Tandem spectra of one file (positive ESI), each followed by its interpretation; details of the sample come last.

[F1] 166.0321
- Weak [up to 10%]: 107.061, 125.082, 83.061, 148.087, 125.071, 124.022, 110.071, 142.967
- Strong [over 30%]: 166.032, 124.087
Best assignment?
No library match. No formula scored well. Retention 12.0 min.

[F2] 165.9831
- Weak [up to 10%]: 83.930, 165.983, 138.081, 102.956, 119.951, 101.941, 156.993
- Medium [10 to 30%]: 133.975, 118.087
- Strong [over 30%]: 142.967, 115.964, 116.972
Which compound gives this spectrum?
Reads as inorganic or metal-containing ion. (p = 0.80). Retention 14.0 min.

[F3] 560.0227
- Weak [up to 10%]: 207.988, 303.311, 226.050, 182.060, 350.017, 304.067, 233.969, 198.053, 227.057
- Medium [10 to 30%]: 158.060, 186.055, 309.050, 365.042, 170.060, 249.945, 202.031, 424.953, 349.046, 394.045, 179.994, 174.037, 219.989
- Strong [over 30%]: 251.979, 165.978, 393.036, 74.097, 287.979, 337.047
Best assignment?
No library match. No formula scored well. By mass alone: 158.060 C10H8NO+, 74.097 C4H12N+. Retention 12.5 min.

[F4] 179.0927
- Weak [up to 10%]: 68.050 [C4H6N+ (loss of C4H5N3O)], 120.056 [C6H6N3+ (loss of C2H5NO)], 72.045 [C3H6NO+ (loss of C5H5N3)], 134.060, 110.072 [C5H8N3+ (loss of C3H3NO)]
- Medium [10 to 30%]: 95.061 [C5H7N2+ (loss of C3H4N2O)], 179.093 [precursor], 97.040 [C4H5N2O+ (loss of C4H6N2)]
- Strong [over 30%]: 137.082 [C6H9N4+ (loss of C2H2O)], 56.014 [C2H2NO+ (loss of C6H9N3)]
Best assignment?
Ion C8H11N4O+, likely [M+H]+ of C8H10N4O; structure open. Class: Azoles. (p = 0.89). Retention 12.4 min.
Structure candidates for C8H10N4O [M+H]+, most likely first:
- 5-methyl-3-[(4-methylpyrazol-1-yl)methyl]-1,2,4-oxadiazole, Cc1cnn(Cc2noc(C)n2)c1 11%
- 5-methyl-3-[(5-methylpyrazol-1-yl)methyl]-1,2,4-oxadiazole, Cc1nc(Cn2nccc2C)no1 5%
- 5-methyl-3-[(3-methylpyrazol-1-yl)methyl]-1,2,4-oxadiazole, Cc1ccn(Cc2noc(C)n2)n1 4%
- none of these 80%

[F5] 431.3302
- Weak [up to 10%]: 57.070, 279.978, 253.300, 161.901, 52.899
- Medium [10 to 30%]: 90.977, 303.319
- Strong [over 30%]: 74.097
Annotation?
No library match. Formula candidates: C23H47N2O3S+ (40% of fragment height). By mass alone: 74.097 C4H12N+, 57.070 C4H9+. Retention 13.9 min.

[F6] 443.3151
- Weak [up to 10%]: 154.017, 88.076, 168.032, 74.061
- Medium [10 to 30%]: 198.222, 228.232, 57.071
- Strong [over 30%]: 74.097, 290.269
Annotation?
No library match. No formula scored well. By mass alone: 88.076 C4H10NO+, 74.097 C4H12N+. Retention 12.8 min.

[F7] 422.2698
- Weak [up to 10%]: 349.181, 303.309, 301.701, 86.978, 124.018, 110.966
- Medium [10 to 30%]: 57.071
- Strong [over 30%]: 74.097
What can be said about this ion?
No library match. Formula candidates: C27H36NO3+ (46% of fragment height). By mass alone: 74.097 C4H12N+. Retention 13.5 min.

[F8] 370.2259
- Weak [up to 10%]: 230.248 [C14H32NO+ (loss of C2H4O5S)], 212.237 [C14H30N+ (loss of C2H6O6S)], 70.066 [C4H8N+], 71.086 [C5H11+], 55.055, 60.045
- Medium [10 to 30%]: 74.061 [C3H8NO+], 168.033 [C4H10NO4S+], 57.071 [C4H9+], 308.190 [C14H30NO4S+ (loss of C2H6O2)], 56.050 [C3H6N+]
- Strong [over 30%]: 198.222 [C13H28N+ (loss of C3H8O6S)], 154.017 [C3H8NO4S+], 228.232 [C14H30NO+ (loss of C2H6O5S)], 290.269 [C16H36NO3+ (loss of SO3)], 88.076 [C4H10NO+], 74.097 [C4H12N+]
Identity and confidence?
Best ion formula, uncertain: C16H36NO6S+. Class: Organic sulfuric acids and derivatives. (p = 0.80). Retention 12.8 min.

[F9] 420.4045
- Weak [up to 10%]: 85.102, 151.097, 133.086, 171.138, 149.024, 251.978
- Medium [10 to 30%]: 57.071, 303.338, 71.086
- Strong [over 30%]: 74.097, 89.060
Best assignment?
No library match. No formula scored well. By mass alone: 171.138 C10H19O2+, 151.097 C6H15O4+, 133.086 C6H13O3+, 89.060 C4H9O2+, 74.097 C4H12N+, 71.086 C5H11+. Possible markers: 89.060 (polyethylene glycol unit). Retention 12.0 min.

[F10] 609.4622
- Weak [up to 10%]: 57.071 [C4H9+], 317.997, 344.033, 326.135, 457.841
- Medium [10 to 30%]: 220.038, 220.060 [C11H10NO4+]
- Strong [over 30%]: 74.097 [C4H12N+]
Best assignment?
Best ion formula, uncertain: C38H61N2O4+. (p = 0.65). Retention 13.6 min.

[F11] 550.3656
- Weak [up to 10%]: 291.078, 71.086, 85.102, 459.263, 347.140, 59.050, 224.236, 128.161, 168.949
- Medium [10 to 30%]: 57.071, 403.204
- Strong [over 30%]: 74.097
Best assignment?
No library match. No formula scored well. By mass alone: 85.102 C6H13+, 74.097 C4H12N+, 71.086 C5H11+. Retention 13.2 min.

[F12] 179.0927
- Weak [up to 10%]: 68.050 [C4H6N+ (loss of C4H5N3O)], 120.056 [C6H6N3+ (loss of C2H5NO)], 134.060, 110.072 [C5H8N3+ (loss of C3H3NO)], 72.045 [C3H6NO+ (loss of C5H5N3)], 161.082
- Medium [10 to 30%]: 97.040 [C4H5N2O+ (loss of C4H6N2)], 95.061 [C5H7N2+ (loss of C3H4N2O)], 179.093 [precursor]
- Strong [over 30%]: 137.082 [C6H9N4+ (loss of C2H2O)], 56.014 [C2H2NO+ (loss of C6H9N3)]
What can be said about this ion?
Ion C8H11N4O+, likely [M+H]+ of C8H10N4O; structure open. Class: Azoles. (p = 0.89). Retention 13.7 min.
Structure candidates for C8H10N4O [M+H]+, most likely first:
- 5-methyl-3-[(4-methylpyrazol-1-yl)methyl]-1,2,4-oxadiazole, Cc1cnn(Cc2noc(C)n2)c1 11%
- 5-methyl-3-[(5-methylpyrazol-1-yl)methyl]-1,2,4-oxadiazole, Cc1nc(Cn2nccc2C)no1 5%
- 5-methyl-3-[(3-methylpyrazol-1-yl)methyl]-1,2,4-oxadiazole, Cc1ccn(Cc2noc(C)n2)n1 4%
- none of these 80%

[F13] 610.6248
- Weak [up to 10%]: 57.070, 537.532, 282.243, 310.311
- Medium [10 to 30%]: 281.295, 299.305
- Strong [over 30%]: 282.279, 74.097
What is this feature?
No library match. Formula candidates: C38H80N3O2+ (60% of fragment height). The first would be C38H79N3O2 as [M+H]+. Under C38H80N3O2+: assigned ions: 282.279 C18H36NO+, 281.295 C18H37N2+, 74.097 C4H12N+, 57.070 C4H9+. Retention 13.9 min.

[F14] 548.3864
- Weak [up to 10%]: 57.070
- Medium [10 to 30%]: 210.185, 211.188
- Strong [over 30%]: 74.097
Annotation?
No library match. No formula scored well. By mass alone: 74.097 C4H12N+, 57.070 C4H9+. Retention 13.0 min.

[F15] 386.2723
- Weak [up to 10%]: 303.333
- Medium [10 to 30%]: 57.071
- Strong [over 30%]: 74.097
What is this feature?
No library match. Formula candidates: C21H40NO3S+ (38% of fragment height). By mass alone: 74.097 C4H12N+. Retention 12.7 min.

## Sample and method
Instrument: Q Exactive HF
Study design: Exo-metabolomics of culture supernatant from iron oxidizing bacteria, compared with medium blanks. Supernatants were solid phase extracted and analysed by untargeted LC-MS/MS.
Preparation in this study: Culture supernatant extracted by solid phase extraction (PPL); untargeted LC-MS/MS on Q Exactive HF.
This injection: extract: solid phase extraction (PPL); material: culture supernatant
Data set: Iron Oxidizing Bacteria Exo-Metabolomics
